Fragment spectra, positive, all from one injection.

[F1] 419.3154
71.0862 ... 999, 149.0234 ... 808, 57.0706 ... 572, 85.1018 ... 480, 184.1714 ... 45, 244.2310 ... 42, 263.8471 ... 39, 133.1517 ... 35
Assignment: C26H43O4+; most likely C26H42O4 as [M+H]+. No structure assigned. Likely class: Benzene and substituted derivatives. Estimated probability 0.98. It comes off at 0.8 min.
Peak formulas, by exact mass: m/z 149.0234 C8H5O3+; m/z 85.1018 C6H13+; m/z 71.0862 C5H11+; m/z 57.0706 C4H9+
Ranked candidates for C26H42O4 [M+H]+: Diisononyl phthalate, CC(C)CCCCCCOC(=O)c1ccccc1C(=O)OCCCCCCC(C)C (30%); Bis(3,5,5-trimethylhexyl) phthalate, CC(CCOC(=O)c1ccccc1C(=O)OCCC(C)CC(C)(C)C)CC(C)(C)C (5%); bis(2,4-dimethylheptyl) benzene-1,2-dicarboxylate, CCCC(C)CC(C)COC(=O)c1ccccc1C(=O)OCC(C)CC(C)CCC (3%); something else (62%)

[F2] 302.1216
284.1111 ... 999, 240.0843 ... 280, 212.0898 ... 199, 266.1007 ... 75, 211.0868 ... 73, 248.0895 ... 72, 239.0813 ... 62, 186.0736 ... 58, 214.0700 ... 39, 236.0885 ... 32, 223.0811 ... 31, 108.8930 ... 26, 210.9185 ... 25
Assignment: Best ion formula, uncertain: C16H17N2O4+. The selected precursor is its M+1 isotope peak. It comes off at 0.8 min.

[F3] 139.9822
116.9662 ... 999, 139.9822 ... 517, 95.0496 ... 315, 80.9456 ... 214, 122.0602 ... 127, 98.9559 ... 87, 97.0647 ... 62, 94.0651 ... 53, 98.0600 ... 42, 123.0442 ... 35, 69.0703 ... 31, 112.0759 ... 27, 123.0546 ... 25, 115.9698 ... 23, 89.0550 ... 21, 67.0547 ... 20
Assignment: Reads as inorganic or metal-containing ion. Estimated probability 0.80. It comes off at 0.8 min.

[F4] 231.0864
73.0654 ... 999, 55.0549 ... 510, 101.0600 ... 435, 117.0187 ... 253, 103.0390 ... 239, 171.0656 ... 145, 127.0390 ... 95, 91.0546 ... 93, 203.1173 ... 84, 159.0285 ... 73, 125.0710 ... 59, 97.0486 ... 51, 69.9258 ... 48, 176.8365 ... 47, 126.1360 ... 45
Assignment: Best ion formula, uncertain: C10H15O6+. Estimated probability 0.81. It comes off at 0.8 min.
Peak formulas, by exact mass: m/z 171.0656 C8H11O4+ (C2H4O2 lost); m/z 159.0285 C6H7O5+ (C4H8O lost); m/z 127.0390 C6H7O3+ (C4H8O3 lost); m/z 117.0187 C4H5O4+ (C6H10O2 lost); m/z 103.0390 C4H7O3+ (C6H8O3 lost); m/z 101.0600 C5H9O2+ (C5H6O4 lost); m/z 91.0546 C7H7+ (C3H8O6 lost); m/z 73.0654 C4H9O+ (C6H6O5 lost); m/z 55.0549 C4H7+ (C6H8O6 lost)

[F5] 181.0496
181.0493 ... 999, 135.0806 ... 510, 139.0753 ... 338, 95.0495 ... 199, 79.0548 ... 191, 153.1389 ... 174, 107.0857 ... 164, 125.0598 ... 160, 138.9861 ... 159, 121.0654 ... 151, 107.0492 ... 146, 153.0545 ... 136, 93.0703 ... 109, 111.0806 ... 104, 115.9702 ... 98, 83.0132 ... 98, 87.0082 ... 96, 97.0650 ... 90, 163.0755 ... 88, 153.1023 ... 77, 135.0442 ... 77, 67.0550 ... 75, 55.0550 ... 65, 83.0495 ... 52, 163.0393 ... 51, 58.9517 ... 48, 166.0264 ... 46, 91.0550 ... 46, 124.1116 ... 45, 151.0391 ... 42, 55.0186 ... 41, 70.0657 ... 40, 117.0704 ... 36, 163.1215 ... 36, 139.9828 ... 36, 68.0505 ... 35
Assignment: The ion is C9H9O4+. It comes off at 0.8 min.

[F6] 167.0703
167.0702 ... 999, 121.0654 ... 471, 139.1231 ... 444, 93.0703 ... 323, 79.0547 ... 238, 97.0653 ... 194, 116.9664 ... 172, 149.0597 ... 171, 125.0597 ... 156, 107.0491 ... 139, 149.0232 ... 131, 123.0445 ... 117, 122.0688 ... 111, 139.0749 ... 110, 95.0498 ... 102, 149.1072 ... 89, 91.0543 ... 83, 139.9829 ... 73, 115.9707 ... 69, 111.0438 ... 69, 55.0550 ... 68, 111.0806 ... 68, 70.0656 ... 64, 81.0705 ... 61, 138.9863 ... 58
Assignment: Mass differences fit H2O to 149.0597, C2H2O to 125.0597, CH2O2 to 121.0654, C2H2O3 to 93.0703. Small ions: 125.0597 C7H9O2+, 123.0445 C7H7O2+, 121.0654 C8H9O+, 111.0806 C7H11O+, 111.0438 C6H7O2+, 107.0491 C7H7O+, 97.0653 C6H9O+, 95.0498 C6H7O+, 93.0703 C7H9+, 91.0543 C7H7+, 81.0705 C6H9+, 79.0547 C6H7+. It comes off at 0.8 min.

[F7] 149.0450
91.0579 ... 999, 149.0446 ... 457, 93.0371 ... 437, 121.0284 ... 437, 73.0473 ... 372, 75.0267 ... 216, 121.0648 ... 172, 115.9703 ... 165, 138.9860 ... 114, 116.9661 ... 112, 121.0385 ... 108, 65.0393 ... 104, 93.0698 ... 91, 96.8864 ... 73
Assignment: Unknown. It comes off at 0.9 min.

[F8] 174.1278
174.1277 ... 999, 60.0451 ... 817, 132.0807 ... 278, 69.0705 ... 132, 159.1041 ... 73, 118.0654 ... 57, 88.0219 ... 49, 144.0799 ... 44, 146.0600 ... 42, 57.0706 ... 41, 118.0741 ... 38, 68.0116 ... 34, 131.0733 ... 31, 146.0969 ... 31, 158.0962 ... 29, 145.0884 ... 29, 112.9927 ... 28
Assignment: The ion is C12H16N+. It comes off at 0.9 min.

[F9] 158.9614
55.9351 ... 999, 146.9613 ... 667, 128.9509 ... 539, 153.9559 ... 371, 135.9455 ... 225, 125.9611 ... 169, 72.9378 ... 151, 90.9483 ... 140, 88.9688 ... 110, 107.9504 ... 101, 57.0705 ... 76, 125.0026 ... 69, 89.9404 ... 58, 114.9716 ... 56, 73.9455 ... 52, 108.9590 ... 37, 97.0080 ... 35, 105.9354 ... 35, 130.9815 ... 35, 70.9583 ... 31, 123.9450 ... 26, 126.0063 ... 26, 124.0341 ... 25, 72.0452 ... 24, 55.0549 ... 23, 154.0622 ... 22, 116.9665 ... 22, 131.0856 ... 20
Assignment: Reads as inorganic or metal-containing ion. Estimated probability 0.80. It comes off at 0.9 min.

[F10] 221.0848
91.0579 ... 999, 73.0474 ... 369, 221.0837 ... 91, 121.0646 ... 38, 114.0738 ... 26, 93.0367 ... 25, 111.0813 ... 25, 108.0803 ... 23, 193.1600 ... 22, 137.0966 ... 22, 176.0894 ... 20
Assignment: Reads as metal adduct ion. A better scan would help confirm this. Estimated probability 0.95. It comes off at 0.9 min.

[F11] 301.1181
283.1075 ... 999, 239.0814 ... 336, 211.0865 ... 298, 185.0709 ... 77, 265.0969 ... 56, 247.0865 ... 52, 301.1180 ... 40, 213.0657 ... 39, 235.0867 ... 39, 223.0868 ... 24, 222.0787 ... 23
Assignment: Tentatively 3,4,5-trihydroxy-1-(9H-pyrido[3,4-b]indol-1-yl)pentan-1-one, O=C(CC(O)C(O)CO)c1nccc2c1[nH]c1ccccc12 (C16H16N2O4, [M+H]+). Likely class: Harmala alkaloids. Estimated probability 0.64. It comes off at 0.9 min.
Peak formulas, by exact mass: m/z 301.1180 precursor; m/z 283.1075 C16H15N2O3+ (H2O lost); m/z 265.0969 C16H13N2O2+ (2 H2O lost); m/z 247.0865 C16H11N2O+ (3 H2O lost); m/z 239.0814 C14H11N2O2+ (C2H6O2 lost); m/z 211.0865 C13H11N2O+ (C3H6O3 lost); m/z 185.0709 C11H9N2O+ (C5H8O3 lost)
Ranked candidates for C16H16N2O4 [M+H]+: 3,4,5-trihydroxy-1-(9H-pyrido[3,4-b]indol-1-yl)pentan-1-one, O=C(CC(O)C(O)CO)c1nccc2c1[nH]c1ccccc12 (64%); 3,4,5-trihydroxy-2-(9H-pyrido[3,4-b]indol-1-yl)pentanal, O=CC(c1nccc2c1[nH]c1ccccc12)C(O)C(O)CO (3%); something else (33%)

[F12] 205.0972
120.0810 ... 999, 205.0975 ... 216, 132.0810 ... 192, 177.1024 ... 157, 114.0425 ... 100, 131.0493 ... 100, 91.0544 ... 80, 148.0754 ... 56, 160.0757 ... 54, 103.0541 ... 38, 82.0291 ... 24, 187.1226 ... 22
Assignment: Tentatively O=C1CNC(=O)C(Cc2ccccc2)N1 or a related isomer (C11H12N2O2, [M+H]+). Likely class: Carboxylic acids and derivatives. Estimated probability 0.58. It comes off at 0.9 min.
Peak formulas, by exact mass: m/z 205.0975 precursor; m/z 177.1024 C10H13N2O+ (CO lost); m/z 160.0757 C10H10NO+ (CH3NO lost); m/z 148.0754 C9H10NO+ (C2H3NO lost); m/z 132.0810 C9H10N+ (C2H3NO2 lost); m/z 131.0493 C9H7O+ (C2H6N2O lost); m/z 120.0810 C8H10N+ (C3H3NO2 lost); m/z 91.0544 C7H7+ (C4H6N2O2 lost)
Ranked candidates for C11H12N2O2 [M+H]+: O=C1CNC(=O)C(Cc2ccccc2)N1 (58%); something else (42%)

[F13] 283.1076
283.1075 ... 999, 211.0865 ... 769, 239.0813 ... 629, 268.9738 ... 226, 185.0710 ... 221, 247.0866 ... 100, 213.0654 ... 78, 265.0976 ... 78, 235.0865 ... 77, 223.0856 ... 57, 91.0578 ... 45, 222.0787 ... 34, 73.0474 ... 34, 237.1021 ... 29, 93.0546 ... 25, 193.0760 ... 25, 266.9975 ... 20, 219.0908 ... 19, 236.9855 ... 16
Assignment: C16H15N2O3+; most likely C16H14N2O3 as [M+H]+. No structure assigned. Estimated probability 0.86. It comes off at 0.9 min.
Peak formulas, by exact mass: m/z 283.1075 precursor; m/z 265.0976 C16H13N2O2+ (H2O lost); m/z 247.0866 C16H11N2O+ (2 H2O lost); m/z 239.0813 C14H11N2O2+ (C2H4O lost); m/z 235.0865 C15H11N2O+ (CH4O2 lost); m/z 213.0654 C12H9N2O2+ (C4H6O lost); m/z 211.0865 C13H11N2O+ (C3H4O2 lost); m/z 185.0710 C11H9N2O+ (C5H6O2 lost)

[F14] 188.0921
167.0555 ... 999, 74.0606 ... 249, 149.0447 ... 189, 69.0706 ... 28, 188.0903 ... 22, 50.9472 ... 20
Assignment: Reads as siloxane background ion. Estimated probability 0.95. It comes off at 0.9 min.

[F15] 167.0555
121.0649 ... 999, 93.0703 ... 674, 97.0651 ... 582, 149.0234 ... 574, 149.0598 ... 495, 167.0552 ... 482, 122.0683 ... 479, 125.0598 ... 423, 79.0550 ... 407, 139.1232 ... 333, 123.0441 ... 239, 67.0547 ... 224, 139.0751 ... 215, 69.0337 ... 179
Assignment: Small ions: 97.0651 C6H9O+. It comes off at 0.9 min.

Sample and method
Organisms in the study include: Botrytis cinerea, Bacillus subtilis
Acquired on: Q Exactive HF
Method: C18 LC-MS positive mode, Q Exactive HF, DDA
Title: Botrytis-Bacillus - Interaction
